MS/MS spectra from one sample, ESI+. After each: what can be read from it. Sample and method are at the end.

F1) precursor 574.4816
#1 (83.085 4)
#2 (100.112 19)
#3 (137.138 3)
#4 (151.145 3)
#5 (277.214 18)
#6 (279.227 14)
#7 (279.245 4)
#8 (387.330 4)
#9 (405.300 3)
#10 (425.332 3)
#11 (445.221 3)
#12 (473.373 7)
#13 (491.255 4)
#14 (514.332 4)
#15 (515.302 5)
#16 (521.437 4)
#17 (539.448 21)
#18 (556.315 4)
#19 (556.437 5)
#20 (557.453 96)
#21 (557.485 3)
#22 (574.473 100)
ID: Precursor loses H2O + NH3 to 539.448. Small ions: 100.112 C6H14N+. Observed at 3.4 min.

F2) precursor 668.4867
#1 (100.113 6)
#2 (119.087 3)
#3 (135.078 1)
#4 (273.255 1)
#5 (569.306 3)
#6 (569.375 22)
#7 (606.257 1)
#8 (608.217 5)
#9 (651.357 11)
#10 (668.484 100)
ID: Small ions: 119.087 C9H11+, 100.113 C6H14N+. Observed at 3.5 min.

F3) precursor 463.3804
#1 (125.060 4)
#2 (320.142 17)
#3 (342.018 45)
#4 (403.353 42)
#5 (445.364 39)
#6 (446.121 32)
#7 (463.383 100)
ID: Tentative composition C29H51O4+. This scan alone may not settle the call. Observed at 3.5 min.

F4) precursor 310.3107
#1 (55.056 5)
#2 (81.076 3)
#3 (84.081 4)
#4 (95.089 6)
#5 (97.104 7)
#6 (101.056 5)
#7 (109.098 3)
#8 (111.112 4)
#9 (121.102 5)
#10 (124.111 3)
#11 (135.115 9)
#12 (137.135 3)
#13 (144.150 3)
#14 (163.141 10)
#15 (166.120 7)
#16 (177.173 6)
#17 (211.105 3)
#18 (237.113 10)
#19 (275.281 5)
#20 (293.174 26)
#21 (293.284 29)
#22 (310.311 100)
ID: Tentative composition C20H40NO+. Observed at 3.5 min.

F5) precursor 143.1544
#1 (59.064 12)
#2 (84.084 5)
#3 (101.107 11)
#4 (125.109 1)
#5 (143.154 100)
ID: C8H19N2+; most likely C8H18N2 as [M+H]+. No structure assigned. Observed at 3.5 min.

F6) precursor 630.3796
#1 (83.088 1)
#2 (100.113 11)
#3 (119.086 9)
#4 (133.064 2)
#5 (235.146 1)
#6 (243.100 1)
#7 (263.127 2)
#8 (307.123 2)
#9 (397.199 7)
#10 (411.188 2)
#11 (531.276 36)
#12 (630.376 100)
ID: Small ions: 119.086 C9H11+, 100.113 C6H14N+. Observed at 3.5 min.

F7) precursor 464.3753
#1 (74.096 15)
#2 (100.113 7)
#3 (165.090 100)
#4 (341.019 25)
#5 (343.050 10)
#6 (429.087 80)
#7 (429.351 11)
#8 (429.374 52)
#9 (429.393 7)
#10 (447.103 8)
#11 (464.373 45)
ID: Small ions: 100.113 C6H14N+, 74.096 C4H12N+. Observed at 3.5 min.

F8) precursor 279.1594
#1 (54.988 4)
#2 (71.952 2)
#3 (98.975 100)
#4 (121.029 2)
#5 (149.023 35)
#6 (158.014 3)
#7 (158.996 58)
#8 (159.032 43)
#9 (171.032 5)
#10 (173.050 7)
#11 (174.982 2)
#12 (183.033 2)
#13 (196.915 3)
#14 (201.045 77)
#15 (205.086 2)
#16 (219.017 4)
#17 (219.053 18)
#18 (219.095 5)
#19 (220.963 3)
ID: Probably not a sample metabolite as such: calcium adduct ion, CaC10H27N2O4+. Observed at 3.5 min.

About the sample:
Sample origin: Homo sapiens
Study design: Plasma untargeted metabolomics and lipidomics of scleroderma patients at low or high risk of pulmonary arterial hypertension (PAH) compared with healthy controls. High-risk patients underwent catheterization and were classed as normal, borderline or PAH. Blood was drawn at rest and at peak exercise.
Treatment: rest
Clinical group: scleroderma with PAH
Method: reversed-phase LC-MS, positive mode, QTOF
Material: plasma
Study: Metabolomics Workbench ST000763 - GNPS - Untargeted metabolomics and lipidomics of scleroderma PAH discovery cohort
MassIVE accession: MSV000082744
